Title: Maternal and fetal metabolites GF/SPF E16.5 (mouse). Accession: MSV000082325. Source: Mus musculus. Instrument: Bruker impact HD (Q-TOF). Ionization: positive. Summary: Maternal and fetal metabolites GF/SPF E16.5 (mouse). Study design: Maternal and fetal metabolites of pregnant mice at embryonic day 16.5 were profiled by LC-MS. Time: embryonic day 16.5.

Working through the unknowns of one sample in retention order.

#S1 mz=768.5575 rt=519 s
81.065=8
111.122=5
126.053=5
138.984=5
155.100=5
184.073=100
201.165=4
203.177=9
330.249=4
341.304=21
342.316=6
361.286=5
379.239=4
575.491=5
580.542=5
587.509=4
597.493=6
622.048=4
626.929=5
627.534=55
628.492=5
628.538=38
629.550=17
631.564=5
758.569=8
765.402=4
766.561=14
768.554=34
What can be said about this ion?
Tentative composition C43H79NO8P+. Class: Glycerophospholipids. Estimated probability 0.83.
Peak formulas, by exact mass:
  184.073 = C5H15NO4P+
  341.304 = C21H41O3+
  342.316 = C24H40N+
  580.542 = C40H70NO+ loss of C3H9O7P
  627.534 = C41H71O4+ loss of C2H8NO4P
  628.538 = C37H75NO4P+ loss of C6H4O4
  629.550 = C41H73O4+ loss of C2H6NO4P
  631.564 = C41H75O4+ loss of C2H4NO4P
  768.554 = C43H79NO8P+ precursor

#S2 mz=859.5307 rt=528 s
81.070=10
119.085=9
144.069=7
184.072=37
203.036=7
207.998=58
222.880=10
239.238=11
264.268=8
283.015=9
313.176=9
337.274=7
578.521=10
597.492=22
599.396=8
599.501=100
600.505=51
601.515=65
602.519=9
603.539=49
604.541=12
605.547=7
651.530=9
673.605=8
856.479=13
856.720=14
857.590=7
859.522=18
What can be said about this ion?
Small ions: 119.085 C9H11+, 81.070 C6H9+.

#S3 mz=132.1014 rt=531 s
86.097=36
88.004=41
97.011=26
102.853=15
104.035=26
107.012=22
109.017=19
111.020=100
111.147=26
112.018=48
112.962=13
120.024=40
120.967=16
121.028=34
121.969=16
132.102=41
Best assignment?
Composition C6H14NO2+; not identified further. A better scan would help confirm this. Some main peaks are unassigned, so the spectrum may be mixed.

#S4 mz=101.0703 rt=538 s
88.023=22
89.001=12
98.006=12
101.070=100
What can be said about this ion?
Tentative composition C4H9N2O+. A better scan would help confirm this.

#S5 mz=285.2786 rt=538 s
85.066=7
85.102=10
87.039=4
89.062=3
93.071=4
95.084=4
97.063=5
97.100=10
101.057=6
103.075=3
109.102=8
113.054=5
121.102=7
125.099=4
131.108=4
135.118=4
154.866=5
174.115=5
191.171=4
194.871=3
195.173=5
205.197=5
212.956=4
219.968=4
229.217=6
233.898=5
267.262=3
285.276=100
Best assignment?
Composition C18H37O2+; not identified further.

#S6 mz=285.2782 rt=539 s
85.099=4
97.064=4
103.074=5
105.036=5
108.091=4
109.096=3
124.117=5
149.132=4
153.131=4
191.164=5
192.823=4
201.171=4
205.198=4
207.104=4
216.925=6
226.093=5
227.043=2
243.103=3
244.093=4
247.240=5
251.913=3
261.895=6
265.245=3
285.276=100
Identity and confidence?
Ion C18H37O2+, likely [M+H]+ of C18H36O2; structure open.

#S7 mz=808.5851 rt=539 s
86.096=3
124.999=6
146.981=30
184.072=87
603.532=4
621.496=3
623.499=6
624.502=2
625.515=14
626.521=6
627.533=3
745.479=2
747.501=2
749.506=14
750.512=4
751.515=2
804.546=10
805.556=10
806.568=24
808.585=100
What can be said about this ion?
Tentative composition C44H84NNaO8P+. Another ion of the same compound would help confirm this. Estimated probability 0.56.
Peak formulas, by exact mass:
  146.981 = C2H5NaO4P+
  749.506 = C41H75NaO8P+ loss of C3H9N
  808.585 = C44H84NNaO8P+ precursor

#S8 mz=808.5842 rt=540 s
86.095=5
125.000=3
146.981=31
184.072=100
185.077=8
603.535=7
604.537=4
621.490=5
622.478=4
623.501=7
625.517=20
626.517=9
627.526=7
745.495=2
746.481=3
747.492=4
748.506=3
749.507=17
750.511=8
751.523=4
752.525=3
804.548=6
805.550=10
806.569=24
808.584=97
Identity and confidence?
Tentative composition C44H84NNaO8P+. Another ion of the same compound would help confirm this. Estimated probability 0.57.
Peak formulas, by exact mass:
  86.095 = C5H12N+
  146.981 = C2H5NaO4P+
  603.535 = C39H71O4+
  749.507 = C41H75NaO8P+ loss of C3H9N
  751.523 = C41H77NaO8P+ loss of C3H7N
  808.584 = C44H84NNaO8P+ precursor

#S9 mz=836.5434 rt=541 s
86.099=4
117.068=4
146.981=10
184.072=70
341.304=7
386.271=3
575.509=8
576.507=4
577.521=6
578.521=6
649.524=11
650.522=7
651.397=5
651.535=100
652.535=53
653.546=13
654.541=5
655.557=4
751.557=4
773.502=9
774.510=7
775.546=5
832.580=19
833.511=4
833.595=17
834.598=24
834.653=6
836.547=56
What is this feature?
Composition C46H79NO10P+; not identified further.

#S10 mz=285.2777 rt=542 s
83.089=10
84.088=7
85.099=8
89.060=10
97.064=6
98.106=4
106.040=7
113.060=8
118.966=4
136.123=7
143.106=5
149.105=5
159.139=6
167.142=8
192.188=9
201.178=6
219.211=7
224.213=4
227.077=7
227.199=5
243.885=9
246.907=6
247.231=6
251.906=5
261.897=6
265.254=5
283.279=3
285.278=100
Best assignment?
Composition C18H37O2+; not identified further. A better scan would help confirm this.

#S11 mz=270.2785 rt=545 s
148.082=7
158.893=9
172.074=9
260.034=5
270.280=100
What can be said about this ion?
Tentative composition C17H36NO+.

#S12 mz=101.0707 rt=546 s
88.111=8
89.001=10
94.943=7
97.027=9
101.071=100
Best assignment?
Tentative composition C4H9N2O+.

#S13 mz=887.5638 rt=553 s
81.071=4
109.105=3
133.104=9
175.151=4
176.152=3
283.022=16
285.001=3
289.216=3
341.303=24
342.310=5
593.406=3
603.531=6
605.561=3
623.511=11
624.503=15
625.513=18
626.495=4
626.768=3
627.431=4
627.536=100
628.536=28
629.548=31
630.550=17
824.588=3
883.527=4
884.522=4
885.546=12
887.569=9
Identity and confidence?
Ion C47H84O13P+, likely [M+H]+ of C47H83O13P; structure open. Class: Glycerophospholipids. Estimated probability 0.78.
Peak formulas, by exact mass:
  341.303 = C21H41O3+
  603.531 = C39H71O4+
  627.536 = C41H71O4+
  629.548 = C41H73O4+
  887.569 = C47H84O13P+ precursor

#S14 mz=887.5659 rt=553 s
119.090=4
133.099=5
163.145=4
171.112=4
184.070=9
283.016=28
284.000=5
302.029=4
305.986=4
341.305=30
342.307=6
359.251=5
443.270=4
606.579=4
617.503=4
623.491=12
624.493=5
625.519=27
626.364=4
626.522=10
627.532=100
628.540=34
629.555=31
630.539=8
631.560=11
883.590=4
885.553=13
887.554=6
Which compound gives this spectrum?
A weak lead: PI 38:4, C47H83O13P, [M+H]+. Estimated probability 0.51.
Peak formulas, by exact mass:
  283.016 = C15H8O4P+
  341.305 = C21H41O3+
  617.503 = C39H70O3P+
  627.532 = C41H71O4+
  628.540 = C41H72O4+•
  887.554 = C47H84O13P+ precursor

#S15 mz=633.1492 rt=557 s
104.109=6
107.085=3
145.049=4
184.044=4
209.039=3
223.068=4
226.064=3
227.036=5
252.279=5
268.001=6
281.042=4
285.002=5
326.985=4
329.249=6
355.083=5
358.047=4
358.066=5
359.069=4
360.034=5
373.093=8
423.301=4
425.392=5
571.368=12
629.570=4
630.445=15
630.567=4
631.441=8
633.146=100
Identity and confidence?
Small ions: 107.085 C8H11+.

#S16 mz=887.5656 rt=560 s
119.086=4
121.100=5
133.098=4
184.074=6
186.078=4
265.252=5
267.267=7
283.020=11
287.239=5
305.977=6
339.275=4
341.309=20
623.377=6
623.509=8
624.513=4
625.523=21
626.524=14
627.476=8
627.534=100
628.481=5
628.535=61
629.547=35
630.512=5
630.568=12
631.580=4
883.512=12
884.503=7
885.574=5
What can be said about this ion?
Ion C47H84O13P+, likely [M+H]+ of C47H83O13P; structure open. Class: Glycerophospholipids. Estimated probability 0.71.
Peak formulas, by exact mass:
  119.086 = C9H11+
  121.100 = C9H13+
  265.252 = C18H33O+
  267.267 = C18H35O+
  283.020 = C8H12O9P+
  623.509 = C34H71O9+
  626.524 = C41H70O4+•
  627.534 = C41H71O4+
  629.547 = C41H73O4+

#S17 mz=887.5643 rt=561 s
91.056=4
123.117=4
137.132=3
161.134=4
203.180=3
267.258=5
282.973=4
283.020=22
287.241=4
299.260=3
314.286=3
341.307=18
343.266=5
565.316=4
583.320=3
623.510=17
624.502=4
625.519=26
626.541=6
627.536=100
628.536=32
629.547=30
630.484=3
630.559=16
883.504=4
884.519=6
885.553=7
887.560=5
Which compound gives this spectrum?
Likely the lipid PI 38:4 (C47H83O13P, [M+H]+). Estimated probability 0.76.
Peak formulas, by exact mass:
  283.020 = C8H12O9P+
  625.519 = C41H69O4+
  627.536 = C41H71O4+
  629.547 = C41H73O4+
  630.559 = C41H74O4+•

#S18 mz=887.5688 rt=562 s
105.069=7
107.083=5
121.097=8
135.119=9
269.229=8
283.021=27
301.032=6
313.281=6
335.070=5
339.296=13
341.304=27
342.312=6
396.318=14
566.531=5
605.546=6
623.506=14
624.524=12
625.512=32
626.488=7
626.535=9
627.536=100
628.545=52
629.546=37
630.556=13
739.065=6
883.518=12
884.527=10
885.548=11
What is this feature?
Likely the lipid PI 38:4 (C47H83O13P, [M+H]+). A better scan would help confirm this. Estimated probability 0.70.
Peak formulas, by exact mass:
  105.069 = C8H9+
  341.304 = C21H41O3+
  605.546 = C39H73O4+
  623.506 = C34H71O9+
  627.536 = C41H71O4+
  629.546 = C41H73O4+
  630.556 = C41H74O4+•

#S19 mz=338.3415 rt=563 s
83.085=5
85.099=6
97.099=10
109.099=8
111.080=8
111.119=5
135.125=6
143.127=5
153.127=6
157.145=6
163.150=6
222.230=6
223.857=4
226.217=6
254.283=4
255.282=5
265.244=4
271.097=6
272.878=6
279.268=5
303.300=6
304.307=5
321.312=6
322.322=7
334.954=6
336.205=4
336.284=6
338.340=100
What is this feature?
Ion C22H44NO+, likely [M+H]+ of C22H43NO; structure open.
